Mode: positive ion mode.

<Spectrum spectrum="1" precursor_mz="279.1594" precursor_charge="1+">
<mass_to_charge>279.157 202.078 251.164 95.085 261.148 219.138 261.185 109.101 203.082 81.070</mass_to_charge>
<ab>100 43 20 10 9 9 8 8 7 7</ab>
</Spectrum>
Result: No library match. No confident formula. Losses from the precursor: H2O to 261.148, CO to 251.164, C2H4O2 to 219.138. Low-mass fragments fit 109.101 C8H13+, 95.085 C7H11+, 81.070 C6H9+. Eluted at 8.8 min.

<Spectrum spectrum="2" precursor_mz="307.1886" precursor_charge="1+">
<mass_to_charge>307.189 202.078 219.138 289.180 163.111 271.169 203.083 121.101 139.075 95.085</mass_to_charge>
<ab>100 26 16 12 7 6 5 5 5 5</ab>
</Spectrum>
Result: Tentative composition C16H28NaO4+. Eluted at 8.9 min.
Peaks: 95.085 C7H11+; 139.075 C8H11O2+; 163.111 C11H15O+; 219.138 C14H19O2+; 307.189 precursor

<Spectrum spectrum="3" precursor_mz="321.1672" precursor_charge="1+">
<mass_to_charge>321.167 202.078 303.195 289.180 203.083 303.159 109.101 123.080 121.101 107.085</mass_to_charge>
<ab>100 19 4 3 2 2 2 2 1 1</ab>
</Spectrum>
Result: The ion is C16H26NaO5+. This ion alone may not settle the call. Eluted at 8.9 min.

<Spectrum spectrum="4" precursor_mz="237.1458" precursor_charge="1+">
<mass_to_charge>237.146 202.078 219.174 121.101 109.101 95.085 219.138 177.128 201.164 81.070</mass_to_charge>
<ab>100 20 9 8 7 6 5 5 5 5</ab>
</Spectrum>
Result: Likely formula C12H22O3 ([M+Na]+, ion C12H22NaO3+). This ion alone may not settle the call. Eluted at 8.9 min.
Peaks: 81.070 C6H9+; 95.085 C7H11+; 109.101 C8H13+; 177.128 C12H17O+; 237.146 precursor

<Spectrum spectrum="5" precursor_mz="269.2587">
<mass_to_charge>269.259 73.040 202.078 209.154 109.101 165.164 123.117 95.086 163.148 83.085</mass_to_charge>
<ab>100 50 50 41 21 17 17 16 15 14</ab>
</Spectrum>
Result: Tentative composition C16H33N2O+. Eluted at 8.9 min.
Peaks: 73.040 C2H5N2O+; 83.085 C6H11+; 95.086 C7H11+; 109.101 C8H13+; 123.117 C9H15+; 165.164 C12H21+; 269.259 precursor

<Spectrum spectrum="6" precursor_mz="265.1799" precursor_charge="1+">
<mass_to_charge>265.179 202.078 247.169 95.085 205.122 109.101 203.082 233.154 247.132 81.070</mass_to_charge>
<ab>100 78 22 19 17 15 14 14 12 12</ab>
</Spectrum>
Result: Likely formula C16H24O3 ([M+H]+, ion C16H25O3+). Eluted at 8.9 min.
Peaks: 81.070 C6H9+; 95.085 C7H11+; 109.101 C8H13+; 205.122 C13H17O2+; 233.154 C15H21O2+; 247.169 C16H23O2+; 265.179 precursor

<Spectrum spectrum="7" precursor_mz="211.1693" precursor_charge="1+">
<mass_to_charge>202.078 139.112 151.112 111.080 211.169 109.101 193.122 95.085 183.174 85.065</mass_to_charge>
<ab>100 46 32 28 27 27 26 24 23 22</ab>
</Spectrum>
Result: The ion is C13H23O2+. Eluted at 9.0 min.
Peaks: 85.065 C5H9O+; 95.085 C7H11+; 109.101 C8H13+; 111.080 C7H11O+; 139.112 C9H15O+; 151.112 C10H15O+; 183.174 C12H23O+; 211.169 precursor

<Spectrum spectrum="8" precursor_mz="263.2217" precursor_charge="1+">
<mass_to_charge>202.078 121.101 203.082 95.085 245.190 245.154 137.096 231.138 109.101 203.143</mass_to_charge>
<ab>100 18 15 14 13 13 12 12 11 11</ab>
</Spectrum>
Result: Tentative composition C14H31O4+. The call may need more than this one scan. Eluted at 9.0 min.

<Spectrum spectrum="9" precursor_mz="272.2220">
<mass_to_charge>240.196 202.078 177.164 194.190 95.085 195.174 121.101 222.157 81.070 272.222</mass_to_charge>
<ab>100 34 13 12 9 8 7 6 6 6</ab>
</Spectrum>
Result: Likely formula C15H29NO3 ([M+H]+, ion C15H30NO3+). Eluted at 9.0 min.
Peaks: 81.070 C6H9+; 95.085 C7H11+; 177.164 C13H21+; 194.190 C13H24N+; 195.174 C13H23O+; 240.196 C14H26NO2+; 272.222 precursor

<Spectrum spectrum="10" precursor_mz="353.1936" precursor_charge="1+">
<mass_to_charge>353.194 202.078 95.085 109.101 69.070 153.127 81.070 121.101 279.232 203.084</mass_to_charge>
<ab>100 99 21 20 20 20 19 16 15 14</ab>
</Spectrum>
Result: Tentative composition C17H30NaO6+. This ion alone may not settle the call. Eluted at 9.0 min.
Peaks: 69.070 C5H9+; 81.070 C6H9+; 95.085 C7H11+; 109.101 C8H13+; 153.127 C10H17O+; 353.194 precursor

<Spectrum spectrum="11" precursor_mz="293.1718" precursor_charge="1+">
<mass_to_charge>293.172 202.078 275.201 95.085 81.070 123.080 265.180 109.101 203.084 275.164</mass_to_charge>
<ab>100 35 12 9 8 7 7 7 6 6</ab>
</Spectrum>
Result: Tentative composition C15H26NaO4+. The call may need more than this one scan. Eluted at 9.0 min.
Peaks: 81.070 C6H9+; 95.085 C7H11+; 109.101 C8H13+; 293.172 precursor

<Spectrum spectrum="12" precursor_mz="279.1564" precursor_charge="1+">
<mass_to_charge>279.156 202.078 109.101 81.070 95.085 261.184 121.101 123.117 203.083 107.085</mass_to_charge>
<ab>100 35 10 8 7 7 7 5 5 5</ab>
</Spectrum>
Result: Likely formula C14H24O4 ([M+Na]+, ion C14H24NaO4+). Eluted at 9.0 min.
Peaks: 81.070 C6H9+; 95.085 C7H11+; 107.085 C8H11+; 109.101 C8H13+; 123.117 C9H15+; 279.156 precursor

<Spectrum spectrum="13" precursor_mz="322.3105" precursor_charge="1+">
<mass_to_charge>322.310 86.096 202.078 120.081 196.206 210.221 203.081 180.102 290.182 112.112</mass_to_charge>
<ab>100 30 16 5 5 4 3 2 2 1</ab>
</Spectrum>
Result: Tentative composition C21H40NO+. Eluted at 9.1 min.
Peaks: 86.096 C5H12N+; 112.112 C7H14N+; 120.081 C8H10N+; 196.206 C13H26N+; 210.221 C14H28N+; 322.310 precursor

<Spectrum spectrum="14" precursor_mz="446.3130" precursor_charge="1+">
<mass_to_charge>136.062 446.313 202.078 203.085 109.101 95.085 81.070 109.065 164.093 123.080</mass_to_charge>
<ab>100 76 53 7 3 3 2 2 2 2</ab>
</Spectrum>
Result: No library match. Tentative formulas, best first: C24H40N5O3+ (score 0.40, explains 82%). Low-mass fragments fit 136.062 C5H6N5+. Commonly read as 136.062 (protonated adenine), though other structures fit. Eluted at 9.1 min.

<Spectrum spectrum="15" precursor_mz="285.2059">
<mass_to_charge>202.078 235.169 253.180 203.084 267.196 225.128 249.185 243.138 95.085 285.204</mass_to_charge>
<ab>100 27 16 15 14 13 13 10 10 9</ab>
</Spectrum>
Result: Tentative composition C16H29O4+. This scan alone may not settle the call. Eluted at 9.1 min.

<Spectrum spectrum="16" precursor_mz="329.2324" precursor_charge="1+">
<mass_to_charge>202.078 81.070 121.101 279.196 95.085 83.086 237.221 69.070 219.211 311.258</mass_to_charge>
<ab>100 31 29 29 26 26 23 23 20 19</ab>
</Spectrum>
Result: Tentative composition C18H33O5+. Eluted at 9.1 min.
Peaks: 69.070 C5H9+; 81.070 C6H9+; 83.086 C6H11+; 95.085 C7H11+; 219.211 C16H27+; 237.221 C16H29O+; 279.196 C17H27O3+

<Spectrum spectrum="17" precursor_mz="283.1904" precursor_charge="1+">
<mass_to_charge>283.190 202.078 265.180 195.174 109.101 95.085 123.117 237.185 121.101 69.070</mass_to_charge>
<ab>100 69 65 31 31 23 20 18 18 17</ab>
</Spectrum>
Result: Likely formula C16H26O4 ([M+H]+, ion C16H27O4+). Eluted at 9.1 min.
Peaks: 69.070 C5H9+; 95.085 C7H11+; 109.101 C8H13+; 123.117 C9H15+; 195.174 C13H23O+; 237.185 C15H25O2+; 265.180 C16H25O3+; 283.190 precursor

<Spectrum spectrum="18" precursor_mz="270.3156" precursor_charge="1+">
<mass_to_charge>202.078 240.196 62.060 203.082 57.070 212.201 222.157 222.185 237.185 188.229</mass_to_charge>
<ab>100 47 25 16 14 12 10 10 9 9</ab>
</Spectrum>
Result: Tentative composition C18H40N+. Some main peaks are unassigned, so the spectrum may be mixed. Eluted at 9.3 min.

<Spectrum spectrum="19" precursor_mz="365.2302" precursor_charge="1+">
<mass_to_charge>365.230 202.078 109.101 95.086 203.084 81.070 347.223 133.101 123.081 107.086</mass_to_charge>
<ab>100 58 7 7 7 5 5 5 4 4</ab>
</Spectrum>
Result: Tentative composition C19H34NaO5+. Eluted at 9.3 min.

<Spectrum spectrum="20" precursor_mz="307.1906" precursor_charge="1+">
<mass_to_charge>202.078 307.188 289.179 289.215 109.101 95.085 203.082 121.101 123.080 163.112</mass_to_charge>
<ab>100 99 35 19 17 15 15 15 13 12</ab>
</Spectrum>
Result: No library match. No confident formula. Losses from the precursor: H2O to 289.179. Low-mass fragments fit 163.112 C11H15O+, 109.101 C8H13+, 95.085 C7H11+. Eluted at 9.3 min.

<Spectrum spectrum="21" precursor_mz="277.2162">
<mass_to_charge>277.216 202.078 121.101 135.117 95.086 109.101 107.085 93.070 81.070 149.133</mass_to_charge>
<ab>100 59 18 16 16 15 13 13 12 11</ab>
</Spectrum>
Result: The ion is C18H29O2+. Eluted at 9.3 min.
Peaks: 81.070 C6H9+; 93.070 C7H9+; 95.086 C7H11+; 107.085 C8H11+; 109.101 C8H13+; 135.117 C10H15+; 149.133 C11H17+; 277.216 precursor

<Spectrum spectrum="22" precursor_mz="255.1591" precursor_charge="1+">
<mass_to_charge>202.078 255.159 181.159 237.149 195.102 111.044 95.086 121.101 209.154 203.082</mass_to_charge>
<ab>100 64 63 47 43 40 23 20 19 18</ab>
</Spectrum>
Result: Likely formula C14H22O4 ([M+H]+, ion C14H23O4+). Eluted at 9.4 min.
Peaks: 95.086 C7H11+; 111.044 C6H7O2+; 181.159 C12H21O+; 195.102 C11H15O3+; 209.154 C13H21O2+; 237.149 C14H21O3+; 255.159 precursor

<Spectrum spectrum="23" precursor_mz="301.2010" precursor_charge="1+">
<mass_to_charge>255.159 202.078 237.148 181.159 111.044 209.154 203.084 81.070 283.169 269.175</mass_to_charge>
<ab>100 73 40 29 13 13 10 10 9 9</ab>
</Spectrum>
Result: Likely formula C16H28O5 ([M+H]+, ion C16H29O5+). Eluted at 9.4 min.
Peaks: 81.070 C6H9+; 111.044 C6H7O2+; 181.159 C12H21O+; 209.154 C13H21O2+; 237.148 C14H21O3+; 255.159 C14H23O4+; 269.175 C15H25O4+

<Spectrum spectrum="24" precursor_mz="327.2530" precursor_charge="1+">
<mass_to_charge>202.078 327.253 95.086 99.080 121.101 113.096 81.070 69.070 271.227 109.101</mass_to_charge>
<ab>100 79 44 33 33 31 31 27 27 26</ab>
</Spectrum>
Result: Likely formula C19H34O4 ([M+H]+, ion C19H35O4+). Eluted at 9.4 min.
Peaks: 69.070 C5H9+; 81.070 C6H9+; 95.086 C7H11+; 99.080 C6H11O+; 109.101 C8H13+; 113.096 C7H13O+; 271.227 C16H31O3+; 327.253 precursor

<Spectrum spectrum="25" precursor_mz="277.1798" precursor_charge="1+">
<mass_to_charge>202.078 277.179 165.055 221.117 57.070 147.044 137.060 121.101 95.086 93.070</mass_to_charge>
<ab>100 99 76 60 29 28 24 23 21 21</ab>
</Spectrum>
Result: The ion is C17H25O3+. Eluted at 9.4 min.
Peaks: 57.070 C4H9+; 93.070 C7H9+; 95.086 C7H11+; 137.060 C8H9O2+; 147.044 C9H7O2+; 165.055 C9H9O3+; 221.117 C13H17O3+; 277.179 precursor

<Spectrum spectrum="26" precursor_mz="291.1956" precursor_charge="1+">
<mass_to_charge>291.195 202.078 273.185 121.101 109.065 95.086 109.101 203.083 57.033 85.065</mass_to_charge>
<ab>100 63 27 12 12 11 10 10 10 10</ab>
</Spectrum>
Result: The ion is C18H27O3+. Eluted at 9.5 min.
Peaks: 57.033 C3H5O+; 85.065 C5H9O+; 95.086 C7H11+; 109.065 C7H9O+; 109.101 C8H13+; 273.185 C18H25O2+; 291.195 precursor

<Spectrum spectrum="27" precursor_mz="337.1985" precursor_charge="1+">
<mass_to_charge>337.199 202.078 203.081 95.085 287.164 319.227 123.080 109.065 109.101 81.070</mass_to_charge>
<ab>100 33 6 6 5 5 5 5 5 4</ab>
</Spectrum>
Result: Tentative composition C17H30NaO5+. Eluted at 9.5 min.

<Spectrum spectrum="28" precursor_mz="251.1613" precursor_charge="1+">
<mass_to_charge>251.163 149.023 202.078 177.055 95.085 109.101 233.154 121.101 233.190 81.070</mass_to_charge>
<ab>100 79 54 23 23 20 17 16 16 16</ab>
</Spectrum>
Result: Tentative composition C13H24NaO3+. Eluted at 9.5 min.

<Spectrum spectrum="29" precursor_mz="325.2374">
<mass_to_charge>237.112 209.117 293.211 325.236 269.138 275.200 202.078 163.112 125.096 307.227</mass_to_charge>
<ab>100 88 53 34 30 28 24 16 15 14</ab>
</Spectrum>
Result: Likely formula C19H32O4 ([M+H]+, ion C19H33O4+). Eluted at 9.5 min.
Peaks: 125.096 C8H13O+; 163.112 C11H15O+; 209.117 C12H17O3+; 275.200 C18H27O2+; 293.211 C18H29O3+; 307.227 C19H31O3+; 325.236 precursor

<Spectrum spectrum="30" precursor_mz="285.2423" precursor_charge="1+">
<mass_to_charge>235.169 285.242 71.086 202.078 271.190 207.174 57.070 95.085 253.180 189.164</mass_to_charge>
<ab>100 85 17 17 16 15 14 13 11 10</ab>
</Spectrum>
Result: Tentative composition C17H33O3+. Eluted at 9.5 min.

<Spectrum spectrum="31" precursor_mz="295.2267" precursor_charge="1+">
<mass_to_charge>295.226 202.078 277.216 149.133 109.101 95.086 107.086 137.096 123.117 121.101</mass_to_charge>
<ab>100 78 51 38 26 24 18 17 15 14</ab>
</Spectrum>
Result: Likely formula C18H30O3 ([M+H]+, ion C18H31O3+). Eluted at 9.5 min.
Peaks: 95.086 C7H11+; 107.086 C8H11+; 109.101 C8H13+; 123.117 C9H15+; 137.096 C9H13O+; 149.133 C11H17+; 277.216 C18H29O2+; 295.226 precursor

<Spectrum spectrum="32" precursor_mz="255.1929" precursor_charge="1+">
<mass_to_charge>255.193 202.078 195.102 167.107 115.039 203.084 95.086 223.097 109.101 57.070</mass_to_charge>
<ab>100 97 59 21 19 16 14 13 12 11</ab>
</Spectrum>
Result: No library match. No confident formula. Low-mass fragments fit 57.070 C4H9+. Eluted at 9.5 min.

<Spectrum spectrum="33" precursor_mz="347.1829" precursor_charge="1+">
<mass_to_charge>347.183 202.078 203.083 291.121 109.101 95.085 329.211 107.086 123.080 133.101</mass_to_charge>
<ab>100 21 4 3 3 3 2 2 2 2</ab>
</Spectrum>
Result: The ion is C18H28NaO5+. This ion alone may not settle the call. Eluted at 9.5 min.

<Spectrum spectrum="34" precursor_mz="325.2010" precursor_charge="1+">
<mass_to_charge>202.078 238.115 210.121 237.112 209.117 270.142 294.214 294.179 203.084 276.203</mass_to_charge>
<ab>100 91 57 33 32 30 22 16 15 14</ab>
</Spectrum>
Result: Tentative composition C18H29O5+. This scan alone may not settle the call. Some main peaks are unassigned, so the spectrum may be mixed. Eluted at 9.5 min.

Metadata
Listed for the study as a whole: Synechococcus, environmental samples
MS platform: Orbitrap Exploris 480
Preparation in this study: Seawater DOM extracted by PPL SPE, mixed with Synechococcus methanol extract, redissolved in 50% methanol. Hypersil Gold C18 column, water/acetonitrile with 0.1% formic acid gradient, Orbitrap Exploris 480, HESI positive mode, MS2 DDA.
Sample metadata: method: Pos mode, MS2, Orbitrap Exploris 480, C18; material: DOM extract with high algal extract (45 ug)
Study: DOM Interlab Ring Trial LCMS - Lab 26
Accession: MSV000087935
